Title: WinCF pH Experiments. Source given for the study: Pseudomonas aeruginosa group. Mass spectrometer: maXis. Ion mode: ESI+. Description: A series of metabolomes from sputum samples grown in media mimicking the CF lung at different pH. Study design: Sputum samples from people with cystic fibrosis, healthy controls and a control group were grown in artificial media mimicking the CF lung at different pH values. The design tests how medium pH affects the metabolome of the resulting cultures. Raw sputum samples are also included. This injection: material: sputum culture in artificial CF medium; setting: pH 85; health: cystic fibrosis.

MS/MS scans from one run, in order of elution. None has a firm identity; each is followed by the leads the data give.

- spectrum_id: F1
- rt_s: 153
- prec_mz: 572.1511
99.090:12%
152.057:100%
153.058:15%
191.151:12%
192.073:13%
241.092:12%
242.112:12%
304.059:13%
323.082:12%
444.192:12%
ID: Best ion formula, uncertain: C20H27N7O11P+.
Fragment ions: 191.151: C7H19N4O2+
Candidates for C20H26N7O11P [M+H]+, with the chance of each: 20% Cc1cn(C2CC(OP(=O)(O)OCC3OC(n4cnc5c(=O)[nH]c(N)nc54)CC3O)C(CO)O2)c(=O)[nH]c1=O; 5% Cc1cn(C2CC(CO)C(OP(=O)(O)OCC3OC(n4cnc5c(=O)[nH]c(N)nc54)CC3O)O2)c(=O)[nH]c1=O; 4% Cc1cn(C2CC(O)C(COP(=O)(O)OC3CC(n4cnc5c(=O)[nH]c(N)nc54)OC3CO)O2)c(=O)[nH]c1=O; 71% something else

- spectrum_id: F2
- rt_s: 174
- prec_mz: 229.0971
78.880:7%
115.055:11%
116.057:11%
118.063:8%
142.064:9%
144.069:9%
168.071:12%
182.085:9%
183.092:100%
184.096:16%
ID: Likely formula C13H12N2O2 ([M+H]+, ion C13H13N2O2+).
Fragment ions: 183.092: C12H11N2+; 142.064: C10H8N+
Candidates for C13H12N2O2 [M+H]+, with the chance of each: 16% 1,4,10,10a-tetrahydrophenazine-1-carboxylic acid, O=C(O)C1C=CCC2=Nc3ccccc3NC21; 6% 1,4,5,10-tetrahydrophenazine-1-carboxylic acid, O=C(O)C1C=CCC2=C1Nc1ccccc1N2; 78% something else

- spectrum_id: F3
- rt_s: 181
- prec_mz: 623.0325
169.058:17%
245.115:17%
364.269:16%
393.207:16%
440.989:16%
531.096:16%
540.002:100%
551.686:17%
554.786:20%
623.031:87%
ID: Unassigned.

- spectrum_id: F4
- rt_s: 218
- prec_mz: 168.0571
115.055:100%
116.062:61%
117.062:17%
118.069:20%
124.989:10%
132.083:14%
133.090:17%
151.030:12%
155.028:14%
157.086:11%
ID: Best ion formula, uncertain: C9H11ClN+. The call may need more than this one scan. Much of the strong signal is not assigned to this ion.

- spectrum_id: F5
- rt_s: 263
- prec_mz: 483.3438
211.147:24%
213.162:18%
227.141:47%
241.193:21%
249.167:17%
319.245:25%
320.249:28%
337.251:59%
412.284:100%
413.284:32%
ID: Likely glycocholic acid, CC(CCC(=O)NCC(=O)O)C1CCC2C3C(O)CC4CC(O)CCC4(C)C3CC(O)C12C or a close isomer (C26H43NO6, [M+NH4]+).
Fragment ions: 412.284: C26H38NO3+; 337.251: C24H33O+; 320.249: C24H32+•; 319.245: C17H35O5+; 241.193: C18H25+; 211.147: C16H19+
Candidates for C26H43NO6 [M+NH4]+, with the chance of each: 24% glycocholic acid, CC(CCC(=O)NCC(=O)O)C1CCC2C3C(O)CC4CC(O)CCC4(C)C3CC(O)C12C; 11% CC(CCC(=O)NCC(=O)O)C1CCC2C3CC(O)C4CC(O)CCC4(C)C3CC(O)C12C; 6% CC(CCC(=O)NCC(=O)O)C1CCC2C3CC(O)C4C(O)CCCC4(C)C3CC(O)C12C; 4% CC(CCC(=O)NCOC=O)C1CCC2C3C(O)CC4CC(O)CCC4(C)C3CC(O)C12C; 55% something else

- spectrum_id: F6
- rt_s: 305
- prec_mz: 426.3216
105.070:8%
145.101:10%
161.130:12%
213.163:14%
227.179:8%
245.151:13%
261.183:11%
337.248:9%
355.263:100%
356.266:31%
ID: Likely cholic acid, CC(CCC(=O)O)C1CCC2C3C(O)CC4CC(O)CCC4(C)C3CC(O)C12C or a close isomer (C24H40O5, [M+NH4]+). Class: Steroids and steroid derivatives. This scan alone may not settle the call.
Fragment ions: 355.263: C24H35O2+; 227.179: C17H23+; 213.163: C16H21+; 145.101: C11H13+; 105.070: C8H9+
Candidates for C24H40O5 [M+NH4]+, with the chance of each: 31% cholic acid, CC(CCC(=O)O)C1CCC2C3C(O)CC4CC(O)CCC4(C)C3CC(O)C12C; 11% Muricholic acid, CC(CCC(=O)O)C1CCC2C3C(O)C(O)C4CC(O)CCC4(C)C3CCC12C; 4% CC(CCC(=O)O)C1CC(O)C2C3CCC4CC(O)CCC4(C)C3C(O)CC12C; 4% 1beta,3alpha,7alpha-Trihydroxy-5beta-cholan-24-oic Acid, CC(CCC(=O)O)C1CCC2C3C(O)CC4CC(O)CC(O)C4(C)C3CCC12C; 4% 1,3,12-Trihydroxycholan-24-oic acid, CC(CCC(=O)O)C1CCC2C3CCC4CC(O)CC(O)C4(C)C3CC(O)C12C; 46% something else

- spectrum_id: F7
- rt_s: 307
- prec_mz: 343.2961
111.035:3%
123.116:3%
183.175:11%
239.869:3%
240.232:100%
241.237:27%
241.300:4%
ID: Ion formula C19H39N2O3+; adduct and structure open. This scan alone may not settle the call.
Fragment ions: 240.232: C15H30NO+; 183.175: C12H23O+

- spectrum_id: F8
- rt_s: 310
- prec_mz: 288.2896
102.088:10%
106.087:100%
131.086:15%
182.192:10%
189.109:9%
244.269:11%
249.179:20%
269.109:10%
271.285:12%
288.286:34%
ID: Best ion formula, uncertain: C17H38NO2+.
Fragment ions: 106.087: C4H12NO2+
Candidates for C17H34O2 [M+NH4]+, with the chance of each: 25% Methyl hexadecanoate, CCCCCCCCCCCCCCCC(=O)OC; 15% FA 17:0, CCCCCCCCCCCCCCCCC(=O)O; 60% something else

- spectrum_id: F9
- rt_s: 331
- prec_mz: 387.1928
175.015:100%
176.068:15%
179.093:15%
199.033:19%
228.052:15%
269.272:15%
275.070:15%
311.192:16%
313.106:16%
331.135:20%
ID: Best ion formula, uncertain: C21H27N2O5+. This scan alone may not settle the call.

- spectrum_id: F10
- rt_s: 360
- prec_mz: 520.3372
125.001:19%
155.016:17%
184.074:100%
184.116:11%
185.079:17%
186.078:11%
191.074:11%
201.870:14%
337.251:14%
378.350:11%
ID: Tentatively the lipid LPC 18:2 (C26H50NO7P, [M+H]+).

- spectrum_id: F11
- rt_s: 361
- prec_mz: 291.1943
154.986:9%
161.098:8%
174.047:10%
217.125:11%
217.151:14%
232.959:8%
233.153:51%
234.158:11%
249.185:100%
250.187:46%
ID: Best ion formula, uncertain: C18H27O3+.
Fragment ions: 249.185: C16H25O2+; 233.153: C15H21O2+

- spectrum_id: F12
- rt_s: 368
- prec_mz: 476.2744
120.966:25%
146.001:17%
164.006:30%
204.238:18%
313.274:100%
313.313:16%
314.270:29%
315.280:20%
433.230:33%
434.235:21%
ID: Likely formula C21H44NO7P ([M+Na]+, ion C21H44NNaO7P+).

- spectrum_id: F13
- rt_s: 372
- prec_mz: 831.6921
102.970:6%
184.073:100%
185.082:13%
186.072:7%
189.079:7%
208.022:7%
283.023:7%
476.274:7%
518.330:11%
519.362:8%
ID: Best ion formula, uncertain: C47H96N2O7P+.
Fragment ions: 185.082: C9H13O4+; 184.073: C5H15NO4P+

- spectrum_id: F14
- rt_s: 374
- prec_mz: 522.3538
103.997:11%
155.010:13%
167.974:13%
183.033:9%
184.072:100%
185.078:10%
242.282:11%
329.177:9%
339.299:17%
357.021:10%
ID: Best ion formula, uncertain: C26H53NO7P+.
Fragment ions: 184.072: C5H15NO4P+; 155.010: C3H8O5P+; 103.997: C2H2NO4+

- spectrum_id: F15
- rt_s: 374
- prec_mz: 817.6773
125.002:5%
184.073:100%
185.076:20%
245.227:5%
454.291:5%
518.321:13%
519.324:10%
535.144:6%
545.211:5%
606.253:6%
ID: Likely the lipid PC O-38:2 (C46H90NO7P, [M+NH4]+).
Fragment ions: 454.291: C21H45NO7P+; 245.227: C18H29+; 184.073: C5H15NO4P+

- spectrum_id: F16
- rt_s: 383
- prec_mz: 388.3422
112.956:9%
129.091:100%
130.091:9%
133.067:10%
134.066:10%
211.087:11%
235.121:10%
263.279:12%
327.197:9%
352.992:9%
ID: Best ion formula, uncertain: C22H46NO4+.
Fragment ions: 129.091: C7H13O2+

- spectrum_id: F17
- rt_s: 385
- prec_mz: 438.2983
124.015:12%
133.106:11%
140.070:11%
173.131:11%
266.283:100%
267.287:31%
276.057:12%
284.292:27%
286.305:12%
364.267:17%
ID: Best ion formula, uncertain: C21H45NO6P+.

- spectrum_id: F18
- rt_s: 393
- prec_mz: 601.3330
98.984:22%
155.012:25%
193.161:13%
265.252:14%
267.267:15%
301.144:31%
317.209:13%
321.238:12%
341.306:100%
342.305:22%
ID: Likely the lipid LPI 18:0 (C27H53O12P, [M+H]+).
Fragment ions: 341.306: C21H41O3+; 317.209: C20H29O3+; 301.144: C18H21O4+; 267.267: C18H35O+; 265.252: C18H33O+; 98.984: H4O4P+

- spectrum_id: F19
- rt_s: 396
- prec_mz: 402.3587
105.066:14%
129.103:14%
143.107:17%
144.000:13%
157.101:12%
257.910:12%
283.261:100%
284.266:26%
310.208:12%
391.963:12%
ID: Best ion formula, uncertain: C23H48NO4+. Much of the strong signal is not assigned to this ion.

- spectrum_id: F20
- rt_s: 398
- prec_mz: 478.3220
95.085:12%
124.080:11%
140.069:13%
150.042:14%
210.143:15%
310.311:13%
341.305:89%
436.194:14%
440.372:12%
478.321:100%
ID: By mass alone: 95.085 C7H11+.

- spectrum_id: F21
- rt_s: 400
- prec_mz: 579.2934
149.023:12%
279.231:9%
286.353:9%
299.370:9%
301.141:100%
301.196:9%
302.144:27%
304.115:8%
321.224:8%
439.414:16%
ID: Best ion formula, uncertain: C32H44NaO8+.
Fragment ions: 301.196: C23H25+; 301.141: C16H22NaO4+; 149.023: C8H5O3+

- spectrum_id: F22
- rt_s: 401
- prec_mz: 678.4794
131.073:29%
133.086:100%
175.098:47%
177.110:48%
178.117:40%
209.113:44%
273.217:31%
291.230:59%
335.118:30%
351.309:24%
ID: Ion formula C35H68NO11+; adduct and structure open. This scan alone may not settle the call.

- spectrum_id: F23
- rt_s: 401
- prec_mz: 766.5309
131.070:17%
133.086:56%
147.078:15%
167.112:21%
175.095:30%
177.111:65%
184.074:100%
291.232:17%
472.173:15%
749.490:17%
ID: By mass alone: 133.086 C6H13O3+. Commonly read as 133.086 (polyethylene glycol unit), though other structures fit.

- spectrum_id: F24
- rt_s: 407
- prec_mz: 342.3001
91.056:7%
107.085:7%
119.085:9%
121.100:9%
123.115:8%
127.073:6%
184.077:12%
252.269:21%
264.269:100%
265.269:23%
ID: Tentatively the lipid Cer 20:1;O2 (C20H39NO3, [M+H]+).
Fragment ions: 264.269: C18H34N+; 252.269: C17H34N+; 119.085: C9H11+; 107.085: C8H11+

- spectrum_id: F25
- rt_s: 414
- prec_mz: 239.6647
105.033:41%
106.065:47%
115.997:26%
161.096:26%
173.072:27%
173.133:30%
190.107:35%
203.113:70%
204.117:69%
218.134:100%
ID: Not annotated.

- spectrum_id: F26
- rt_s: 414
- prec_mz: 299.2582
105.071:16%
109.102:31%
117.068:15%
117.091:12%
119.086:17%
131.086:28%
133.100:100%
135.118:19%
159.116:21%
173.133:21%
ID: Best ion formula, uncertain: C18H35O3+.
Fragment ions: 159.116: C12H15+; 133.100: C10H13+; 131.086: C10H11+; 119.086: C9H11+; 117.091: C6H13O2+; 109.102: C8H13+

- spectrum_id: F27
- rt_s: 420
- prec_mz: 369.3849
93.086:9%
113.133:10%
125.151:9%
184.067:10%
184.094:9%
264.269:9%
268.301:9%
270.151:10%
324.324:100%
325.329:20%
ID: Best ion formula, uncertain: C23H49N2O+.
Fragment ions: 324.324: C21H42NO+; 268.301: C18H38N+; 113.133: C8H17+
Candidates for C23H48N2O [M+H]+, with the chance of each: 24% Stearamidopropyl dimethylamine, CCCCCCCCCCCCCCCCCC(=O)NCCCN(C)C; 7% N-[3-(dimethylamino)propyl]-16-methylheptadecanamide, CC(C)CCCCCCCCCCCCCCC(=O)NCCCN(C)C; 69% something else

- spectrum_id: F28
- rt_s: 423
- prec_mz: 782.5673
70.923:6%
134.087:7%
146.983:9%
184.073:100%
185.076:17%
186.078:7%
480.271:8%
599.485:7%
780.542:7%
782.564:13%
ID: Likely the lipid PC 36:4 (C44H80NO8P, [M+H]+).
Fragment ions: 782.564: C44H81NO8P+ (precursor); 480.271: C22H43NO8P+; 184.073: C5H15NO4P+

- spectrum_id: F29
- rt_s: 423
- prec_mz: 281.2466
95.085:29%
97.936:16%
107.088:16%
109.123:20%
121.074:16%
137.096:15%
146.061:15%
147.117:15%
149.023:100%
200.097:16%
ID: Best ion formula, uncertain: C18H33O2+. This scan alone may not settle the call. Much of the strong signal is not assigned to this ion.

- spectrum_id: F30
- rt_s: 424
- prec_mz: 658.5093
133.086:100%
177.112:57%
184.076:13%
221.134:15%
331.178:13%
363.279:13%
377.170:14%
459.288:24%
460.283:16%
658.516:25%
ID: Best ion formula, uncertain: C33H72NO11+.
Fragment ions: 658.516: C33H72NO11+ (precursor); 184.076: C12H10NO+; 177.112: C8H17O4+; 133.086: C6H13O3+
Candidates for C33H68O11 [M+NH4]+, with the chance of each: 19% C13-Alcohol-10-ethoxylate, CCCCCCCCCCCCCOCCOCCOCCOCCOCCOCCOCCOCCOCCOCCO; 81% something else

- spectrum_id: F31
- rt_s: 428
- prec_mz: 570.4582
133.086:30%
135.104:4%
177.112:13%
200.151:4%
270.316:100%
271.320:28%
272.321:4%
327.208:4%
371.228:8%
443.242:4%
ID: Best ion formula, uncertain: C29H64NO9+.
Fragment ions: 371.228: C16H35O9+; 270.316: C18H40N+; 177.112: C8H17O4+; 133.086: C6H13O3+

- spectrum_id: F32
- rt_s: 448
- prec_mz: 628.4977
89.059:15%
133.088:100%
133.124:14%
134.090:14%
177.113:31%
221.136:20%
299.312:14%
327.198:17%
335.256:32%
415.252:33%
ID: Best ion formula, uncertain: C32H70NO10+.

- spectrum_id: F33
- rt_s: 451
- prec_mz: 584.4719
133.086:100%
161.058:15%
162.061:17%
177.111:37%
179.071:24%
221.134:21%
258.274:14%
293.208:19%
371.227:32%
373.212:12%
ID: Tentatively CCCCCCCCCCCCCCOCCOCCOCCOCCOCCOCCOCCOCCO or a related isomer (C30H62O9, [M+NH4]+).
Fragment ions: 371.227: C16H35O9+; 179.071: C10H11O3+; 177.111: C8H17O4+; 161.058: C10H9O2+; 133.086: C6H13O3+
Candidates for C30H62O9 [M+NH4]+, with the chance of each: 68% CCCCCCCCCCCCCCOCCOCCOCCOCCOCCOCCOCCOCCO; 32% something else

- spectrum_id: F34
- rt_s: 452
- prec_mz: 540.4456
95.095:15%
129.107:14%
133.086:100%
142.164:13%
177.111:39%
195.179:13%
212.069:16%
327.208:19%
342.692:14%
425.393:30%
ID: Likely formula C28H58O8 ([M+NH4]+, ion C28H62NO8+).
